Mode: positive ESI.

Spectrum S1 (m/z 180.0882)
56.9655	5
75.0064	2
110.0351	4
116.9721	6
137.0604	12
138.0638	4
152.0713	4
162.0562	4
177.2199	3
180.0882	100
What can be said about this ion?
Low-mass fragments fit 137.0604 C8H9O2+, 110.0351 C4H4N3O+. RT 0.6 min.

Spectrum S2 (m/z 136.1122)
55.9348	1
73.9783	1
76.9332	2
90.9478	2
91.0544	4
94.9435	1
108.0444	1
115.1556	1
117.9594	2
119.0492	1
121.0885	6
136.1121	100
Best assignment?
Composition C9H14N+; not identified further. RT 0.8 min.

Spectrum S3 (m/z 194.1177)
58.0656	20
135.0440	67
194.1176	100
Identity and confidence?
Tentatively (4-carboxyphenyl)methyl-trimethylazanium, C[N+](C)(C)Cc1ccc(C(=O)O)cc1 or a related isomer (C11H16NO2, [M]+). (p = 0.50). RT 0.9 min.
Annotated peaks: 194.1176 precursor; 135.0440 C8H7O2+; 58.0656 C3H8N+
Possible structures for C11H16NO2 [M]+ (probability): (4-carboxyphenyl)methyl-trimethylazanium, C[N+](C)(C)Cc1ccc(C(=O)O)cc1, p=0.42; (3-carboxyphenyl)methyl-trimethylazanium, C[N+](C)(C)Cc1cccc(C(=O)O)c1, p=0.03; not listed, p=0.55

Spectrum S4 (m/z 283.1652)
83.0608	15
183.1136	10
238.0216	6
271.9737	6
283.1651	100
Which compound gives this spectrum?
Best ion formula, uncertain: C14H23N2O4+. This scan alone may not settle the call. (p = 0.75). RT 0.9 min.
Annotated peaks: 283.1651 precursor; 183.1136 C9H15N2O2+; 83.0608 C4H7N2+

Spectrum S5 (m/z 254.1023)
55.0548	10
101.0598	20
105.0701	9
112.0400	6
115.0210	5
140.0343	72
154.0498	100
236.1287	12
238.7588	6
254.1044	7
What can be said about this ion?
Ion C12H16NO5+, likely [M+H]+ of C12H15NO5; structure open. (p = 0.81). RT 0.9 min.
Annotated peaks: 254.1044 precursor; 154.0498 C7H8NO3+; 140.0343 C6H6NO3+; 112.0400 C5H6NO2+; 105.0701 C8H9+; 101.0598 C5H9O2+; 55.0548 C4H7+

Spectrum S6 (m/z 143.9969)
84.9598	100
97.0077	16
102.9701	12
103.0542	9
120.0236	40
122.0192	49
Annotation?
Reads as inorganic or metal-containing ion. This scan alone may not settle the call. (p = 0.78). RT 0.7 min.

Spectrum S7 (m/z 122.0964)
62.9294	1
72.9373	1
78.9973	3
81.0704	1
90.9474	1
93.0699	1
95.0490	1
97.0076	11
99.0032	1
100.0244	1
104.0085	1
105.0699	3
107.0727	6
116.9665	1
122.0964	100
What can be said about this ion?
Ion C8H12N+, likely [M+H]+ of C8H11N; structure open. RT 0.8 min.

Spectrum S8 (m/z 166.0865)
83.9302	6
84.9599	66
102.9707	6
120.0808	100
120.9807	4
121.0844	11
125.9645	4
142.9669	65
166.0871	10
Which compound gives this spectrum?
[M+H]+ of C9H11NO2, probably Phenylalanine, NC(Cc1ccccc1)C(=O)O. Some main peaks are unassigned, so the spectrum may be mixed. RT 0.6 min.

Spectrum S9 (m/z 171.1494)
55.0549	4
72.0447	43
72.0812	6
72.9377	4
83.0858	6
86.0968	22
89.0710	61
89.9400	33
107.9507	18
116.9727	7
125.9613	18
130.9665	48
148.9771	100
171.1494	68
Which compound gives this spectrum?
Best ion formula, uncertain: C9H19N2O+. Some main peaks are unassigned, so the spectrum may be mixed. RT 0.6 min.

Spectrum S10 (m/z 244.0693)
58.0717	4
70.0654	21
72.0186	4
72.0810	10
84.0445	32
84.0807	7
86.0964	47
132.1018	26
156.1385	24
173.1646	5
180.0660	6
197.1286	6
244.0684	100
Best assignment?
Best ion formula, uncertain: C10H11N3NaO3+. This ion alone may not settle the call. RT 0.6 min.

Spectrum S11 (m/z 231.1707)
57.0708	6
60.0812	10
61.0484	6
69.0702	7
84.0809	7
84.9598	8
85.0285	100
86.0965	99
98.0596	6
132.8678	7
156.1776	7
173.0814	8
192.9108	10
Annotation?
Ion C11H23N2O3+, likely [M+H]+ of C11H22N2O3; structure open. (p = 0.92). RT 0.7 min.
Annotated peaks: 98.0596 C5H8NO+; 86.0965 C5H12N+; 85.0285 C4H5O2+; 84.0809 C5H10N+; 69.0702 C5H9+; 60.0812 C3H10N+; 57.0708 C4H9+
Possible structures for C11H22N2O3 [M+H]+ (probability): H-Ile-Val-OH, CCC(C)C(N)C(=O)NC(C(=O)O)C(C)C, p=0.11; Leucylvaline, CC(C)CC(N)C(=O)NC(C(=O)O)C(C)C, p=0.05; not listed, p=0.84

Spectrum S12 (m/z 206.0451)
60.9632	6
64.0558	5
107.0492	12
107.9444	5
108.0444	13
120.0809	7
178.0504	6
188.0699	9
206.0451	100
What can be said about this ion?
Ion C10H8NO4+, likely [M+H]+ of C10H7NO4; structure open. RT 0.6 min.

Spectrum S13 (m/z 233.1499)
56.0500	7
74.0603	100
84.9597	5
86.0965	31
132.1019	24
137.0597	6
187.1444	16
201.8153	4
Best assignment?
Ion C10H21N2O4+, likely [M+H]+ of C10H20N2O4; structure open. Likely class: Carboxylic acids and derivatives. (p = 0.98). RT 0.6 min.
Annotated peaks: 187.1444 C9H19N2O2+; 137.0597 C8H9O2+; 132.1019 C6H14NO2+; 86.0965 C5H12N+; 74.0603 C3H8NO+; 56.0500 C3H6N+
Possible structures for C10H20N2O4 [M+H]+ (probability): Threonylleucine, CC(C)CC(NC(=O)C(N)C(C)O)C(=O)O, p=0.30; Thr-Ile, CCC(C)C(NC(=O)C(N)C(C)O)C(=O)O, p=0.10; not listed, p=0.60

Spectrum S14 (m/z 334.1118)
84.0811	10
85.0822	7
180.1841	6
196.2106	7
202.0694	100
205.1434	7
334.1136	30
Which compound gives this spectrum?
Best ion formula, uncertain: C12H17N5NaO5+. This scan alone may not settle the call. (p = 0.70). RT 0.6 min.
Annotated peaks: 334.1136 precursor; 202.0694 C7H9N5NaO+; 84.0811 C5H10N+
Possible structures for C12H17N5O5 [M+Na]+ (probability): N2,N2-Dimethylguanosine, CN(C)c1nc2c(ncn2C2OC(CO)C(O)C2O)c(=O)[nH]1, p=0.21; not listed, p=0.79

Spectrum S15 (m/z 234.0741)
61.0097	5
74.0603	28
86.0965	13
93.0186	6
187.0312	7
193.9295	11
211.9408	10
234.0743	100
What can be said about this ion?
Best ion formula, uncertain: C10H13NNaO4+. This ion alone may not settle the call. RT 0.7 min.

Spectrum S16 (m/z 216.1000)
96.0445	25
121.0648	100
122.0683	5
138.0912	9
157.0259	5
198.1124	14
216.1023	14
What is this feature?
Ion C13H14NO2+, likely [M+H]+ of C13H13NO2; structure open. (p = 0.86). RT 0.7 min.
Annotated peaks: 216.1023 precursor; 121.0648 C8H9O+; 96.0445 C5H6NO+

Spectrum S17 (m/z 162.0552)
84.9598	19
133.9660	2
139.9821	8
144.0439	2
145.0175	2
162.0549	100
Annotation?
Best ion formula, uncertain: C9H8NO2+. This scan alone may not settle the call. RT 1.1 min.

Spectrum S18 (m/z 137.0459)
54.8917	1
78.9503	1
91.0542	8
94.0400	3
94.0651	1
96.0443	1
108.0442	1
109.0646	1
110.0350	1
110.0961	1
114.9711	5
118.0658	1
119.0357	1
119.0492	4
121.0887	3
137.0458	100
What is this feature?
Composition C5H5N4O+; not identified further. RT 0.6 min.

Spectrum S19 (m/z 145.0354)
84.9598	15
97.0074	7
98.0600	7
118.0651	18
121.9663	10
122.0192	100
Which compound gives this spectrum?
Not annotated. RT 1.1 min.

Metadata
Source: Rattus
MS platform: Q Exactive
Preparation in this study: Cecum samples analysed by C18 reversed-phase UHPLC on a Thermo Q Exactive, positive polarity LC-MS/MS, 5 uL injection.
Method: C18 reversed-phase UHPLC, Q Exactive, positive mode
Material: cecum
Study: SEED - Rat Cecum
